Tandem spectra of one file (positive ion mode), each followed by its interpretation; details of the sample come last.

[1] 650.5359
95.0854 12 C7H11+
107.0852 12 C8H11+
109.1003 9 C8H13+
121.1009 26
133.1006 38
135.1169 26 C10H15+
139.1116 10 C9H15O+
147.1167 15 C11H15+
149.1323 29 C11H17+
159.1169 52 C12H15+
161.1319 13 C12H17+
163.1477 13 C12H19+
173.1327 38 C13H17+
185.1315 10 C14H17+
199.1481 10 C15H19+
239.2009 10 C15H27O2+
241.1960 26
259.2065 77
291.2334 100
291.2672 20 C20H35O+
292.2374 11
351.2546 13 C24H33NO+•
-> C39H72NO6+; most likely C39H68O6 as [M+NH4]+. No structure assigned. Confidence 0.81. RT = 17.5 min

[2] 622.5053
91.0546 18 C7H7+
93.0695 14 C7H9+
95.0857 10 C7H11+
105.0693 17 C8H9+
107.0848 11 C8H11+
109.0996 10
117.0687 9 C9H9+
119.0850 26 C9H11+
131.0849 21 C10H11+
133.1004 21
145.1006 24 C11H13+
147.1171 17 C11H15+
159.1163 21 C12H15+
161.1311 9 C12H17+
171.1165 13 C13H15+
173.1323 13 C13H17+
197.1320 10 C15H17+
239.1793 10 C18H23+
247.1680 10 C16H23O2+
257.1903 18 C18H25O+
289.2167 100 C19H29O2+
290.2199 9
-> Ion formula probably C37H68NO6+. Confidence 0.52. RT = 17.4 min

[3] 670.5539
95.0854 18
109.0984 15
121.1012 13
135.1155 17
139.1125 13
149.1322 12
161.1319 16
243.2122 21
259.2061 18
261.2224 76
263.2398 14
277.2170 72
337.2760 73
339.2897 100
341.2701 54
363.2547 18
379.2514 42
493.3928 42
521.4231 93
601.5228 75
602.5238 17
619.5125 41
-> Ion formula probably C39H74NO7+. The selected precursor is its M+2 isotope peak. RT = 17.5 min

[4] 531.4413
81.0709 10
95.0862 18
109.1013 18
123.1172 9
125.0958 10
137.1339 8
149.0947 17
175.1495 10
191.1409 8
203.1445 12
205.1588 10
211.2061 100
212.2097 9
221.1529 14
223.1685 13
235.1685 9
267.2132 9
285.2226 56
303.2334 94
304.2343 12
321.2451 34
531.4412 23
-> The ion is C34H59O4+. RT = 17.5 min

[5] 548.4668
95.0856 8 C7H11+
109.1001 7 C8H13+
121.0993 5
145.1007 6 C11H13+
147.1163 5 C11H15+
151.1133 6
159.1179 5
175.1465 7
177.1279 5 C12H17O+
191.1419 8 C13H19O+
211.2059 9 C14H27O+
227.1767 8
235.1685 5 C15H23O2+
267.2103 14 C20H27+
277.2164 9 C18H29O2+
285.2214 28 C20H29O+
303.2327 100
304.2370 9
321.2419 96 C20H33O3+
322.2430 10
531.4396 96 C34H59O4+ loss of NH3
532.4454 19
-> C34H62NO4+; most likely C34H58O4 as [M+NH4]+. No structure assigned. Confidence 0.97. RT = 17.3 min

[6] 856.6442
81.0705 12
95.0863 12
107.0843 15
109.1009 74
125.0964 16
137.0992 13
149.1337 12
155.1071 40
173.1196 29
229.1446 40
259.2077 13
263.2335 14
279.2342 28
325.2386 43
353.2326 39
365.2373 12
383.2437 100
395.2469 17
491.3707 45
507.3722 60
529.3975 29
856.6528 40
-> Fragments with one fitting formula: 155.1071 C9H15O2+, 125.0964 C8H13O+, 109.1009 C8H13+. RT = 17.4 min

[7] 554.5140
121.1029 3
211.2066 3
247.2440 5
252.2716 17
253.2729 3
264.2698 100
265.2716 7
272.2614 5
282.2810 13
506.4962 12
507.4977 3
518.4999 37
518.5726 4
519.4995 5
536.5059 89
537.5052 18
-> The ion is C34H68NO4+. A better scan would help confirm this. RT = 17.4 min

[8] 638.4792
107.0839 2
119.0840 2
121.1013 2
135.1152 6
175.1100 3
185.1333 2
199.1486 2
201.1269 2
213.1260 4 C15H17O+
215.1411 4
227.1432 11 C16H19O+
241.1588 7 C17H21O+
255.2077 3
283.2058 100 C20H27O+
284.2090 11
285.2224 4
301.2162 19 C20H29O2+
343.2269 12 C22H31O3+
561.4294 11 C38H57O3+ loss of C2H7NO2
-> Ion formula probably C40H64NO5+. Confidence 0.88. RT = 17.3 min

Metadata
Organism: Euphorbia segetalis
Mass spectrometer: Maxis II q-TOF
Study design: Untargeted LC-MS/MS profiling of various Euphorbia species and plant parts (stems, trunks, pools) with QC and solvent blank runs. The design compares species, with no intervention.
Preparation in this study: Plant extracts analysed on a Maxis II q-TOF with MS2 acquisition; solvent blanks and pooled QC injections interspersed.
Dataset: Various plant parts
Keywords: Euphorbia, LC-MS
